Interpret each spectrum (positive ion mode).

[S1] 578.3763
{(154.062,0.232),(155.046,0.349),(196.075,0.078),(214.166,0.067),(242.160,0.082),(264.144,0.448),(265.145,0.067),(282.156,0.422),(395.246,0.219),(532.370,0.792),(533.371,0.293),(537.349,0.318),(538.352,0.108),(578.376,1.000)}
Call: Losses from the precursor: CH2O2 to 532.370. No formula scored well. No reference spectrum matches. Elutes at 185 s.

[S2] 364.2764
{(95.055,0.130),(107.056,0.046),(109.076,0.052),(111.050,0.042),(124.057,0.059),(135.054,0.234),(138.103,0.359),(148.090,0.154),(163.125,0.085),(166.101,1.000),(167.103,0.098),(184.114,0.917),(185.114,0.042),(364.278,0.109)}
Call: By mass alone: 138.103 C7H12N3+, 109.076 C6H9N2+. No formula scored well. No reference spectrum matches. Elutes at 213 s.

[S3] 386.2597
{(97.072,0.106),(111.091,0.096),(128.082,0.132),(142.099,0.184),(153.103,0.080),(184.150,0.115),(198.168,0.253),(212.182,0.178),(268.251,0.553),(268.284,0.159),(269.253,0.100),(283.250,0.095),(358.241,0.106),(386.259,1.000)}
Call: By mass alone: 128.082 C5H10N3O+. No formula scored well. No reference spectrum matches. Elutes at 218 s.

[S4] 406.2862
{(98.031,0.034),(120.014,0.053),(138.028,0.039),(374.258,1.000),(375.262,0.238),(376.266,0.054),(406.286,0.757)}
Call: Formula candidates: C26H36N3O+ (score 0.13, explains 34%). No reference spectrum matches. Elutes at 220 s.

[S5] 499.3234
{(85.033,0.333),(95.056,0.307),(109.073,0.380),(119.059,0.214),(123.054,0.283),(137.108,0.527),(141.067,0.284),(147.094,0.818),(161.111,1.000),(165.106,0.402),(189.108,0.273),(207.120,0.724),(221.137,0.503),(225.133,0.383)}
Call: No formula scored well. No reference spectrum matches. Elutes at 250 s.

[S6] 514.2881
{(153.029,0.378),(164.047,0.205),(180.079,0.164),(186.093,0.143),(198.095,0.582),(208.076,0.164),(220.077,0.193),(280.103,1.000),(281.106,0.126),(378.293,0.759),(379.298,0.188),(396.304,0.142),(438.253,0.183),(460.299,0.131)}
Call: By mass alone: 153.029 C6H5N2O3+. No formula scored well. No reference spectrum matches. Elutes at 264 s.

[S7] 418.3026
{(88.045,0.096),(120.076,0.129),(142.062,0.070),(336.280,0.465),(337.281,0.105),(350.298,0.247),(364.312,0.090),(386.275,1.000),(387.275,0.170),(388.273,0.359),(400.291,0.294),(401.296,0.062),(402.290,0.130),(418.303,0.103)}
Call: Losses from the precursor: H2O to 400.291, CH4O to 386.275. No formula scored well. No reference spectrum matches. Elutes at 271 s.

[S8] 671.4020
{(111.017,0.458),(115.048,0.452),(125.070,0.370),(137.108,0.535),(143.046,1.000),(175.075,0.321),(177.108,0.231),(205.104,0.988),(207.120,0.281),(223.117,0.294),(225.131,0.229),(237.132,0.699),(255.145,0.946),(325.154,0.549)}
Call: By mass alone: 137.108 C8H13N2+. No formula scored well. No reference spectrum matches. Elutes at 272 s.

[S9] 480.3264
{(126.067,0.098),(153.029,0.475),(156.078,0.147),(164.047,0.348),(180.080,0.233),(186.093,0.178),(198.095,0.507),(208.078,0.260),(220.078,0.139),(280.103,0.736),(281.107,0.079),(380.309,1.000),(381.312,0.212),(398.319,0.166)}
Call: By mass alone: 153.029 C6H5N2O3+, 126.067 C5H8N3O+. Formula candidates: C26H46N3O3S+ (score 0.28, explains 65%). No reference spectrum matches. Elutes at 277 s.

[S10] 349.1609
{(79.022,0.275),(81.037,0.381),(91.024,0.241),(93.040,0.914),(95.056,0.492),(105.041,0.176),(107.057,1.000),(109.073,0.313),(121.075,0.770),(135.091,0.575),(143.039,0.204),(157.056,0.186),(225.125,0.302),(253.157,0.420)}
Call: By mass alone: 135.091 C8H11N2+. No formula scored well. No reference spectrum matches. Elutes at 281 s.

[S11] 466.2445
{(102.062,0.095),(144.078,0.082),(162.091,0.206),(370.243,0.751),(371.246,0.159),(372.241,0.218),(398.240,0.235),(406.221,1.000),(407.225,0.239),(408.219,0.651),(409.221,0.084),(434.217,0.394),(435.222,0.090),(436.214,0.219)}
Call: Losses from the precursor: CH4O to 434.217, C2H4O2 to 406.221. No formula scored well. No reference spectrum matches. Elutes at 285 s.

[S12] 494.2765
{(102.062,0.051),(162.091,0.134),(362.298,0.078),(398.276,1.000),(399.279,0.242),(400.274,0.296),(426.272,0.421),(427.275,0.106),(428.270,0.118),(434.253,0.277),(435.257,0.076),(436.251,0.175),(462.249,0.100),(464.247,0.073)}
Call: Losses from the precursor: CH4O to 462.249, C2H4O2 to 434.253. No formula scored well. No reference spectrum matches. Elutes at 291 s.

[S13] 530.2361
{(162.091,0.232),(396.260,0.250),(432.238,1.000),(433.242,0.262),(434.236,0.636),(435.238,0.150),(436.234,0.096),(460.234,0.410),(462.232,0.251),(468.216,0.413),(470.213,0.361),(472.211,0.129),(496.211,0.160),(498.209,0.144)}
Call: Losses from the precursor: CH4O to 498.209, C2H4O2 to 470.213. No formula scored well. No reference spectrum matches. Elutes at 301 s.

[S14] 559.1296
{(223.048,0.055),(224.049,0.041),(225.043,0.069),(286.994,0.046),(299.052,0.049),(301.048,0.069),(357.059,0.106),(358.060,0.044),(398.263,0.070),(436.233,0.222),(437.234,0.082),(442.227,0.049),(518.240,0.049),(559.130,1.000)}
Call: Tentative composition C26H25ClN6NaO3S+. This scan alone may not settle the call. Estimated probability 0.74. Elutes at 301 s.
Fragment ions: 223.048 = C11H8N2NaO2+ | 286.994 = C10H5ClN4NaO3+ | 299.052 = C20H11OS+ | 357.059 = C22H13O3S+ | 559.130 = C26H25ClN6NaO3S+ (precursor)
Candidates for C26H25ClN6O3S [M+Na]+, with the chance of each: N#CCCN(C1CCCC1)S(=O)(=O)c1ccc(Nc2ncc3c(n2)-c2ccc(Cl)cc2NC(=O)C3)cc1 0.08 | [C-]#[N+]CCN(C1CCCC1)S(=O)(=O)c1ccc(Nc2ncc3c(n2)-c2ccc(Cl)cc2NC(=O)C3)cc1 0.03 | none of these 0.89

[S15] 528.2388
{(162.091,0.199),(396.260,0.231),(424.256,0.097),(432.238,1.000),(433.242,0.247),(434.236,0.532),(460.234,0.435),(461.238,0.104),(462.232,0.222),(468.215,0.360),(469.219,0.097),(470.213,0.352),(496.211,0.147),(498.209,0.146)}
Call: Losses from the precursor: CH4O to 496.211, C2H4O2 to 468.215. No formula scored well. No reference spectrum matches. Elutes at 304 s.

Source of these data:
Organism or sample type: Moorena bouillonii
Mass spectrometer: impact HD
Setting: Lakshadweep Islands
Shrimp association: shrimp
Extract: dichloromethane-methanol (2:1)
Material: cyanobacterial biomass
Latitude and longitude as deposited: 10.55 N, 72.62 E
Project: Moorena bouillonii extracts
Tags: Cyanobacterium, Moorena bouillonii
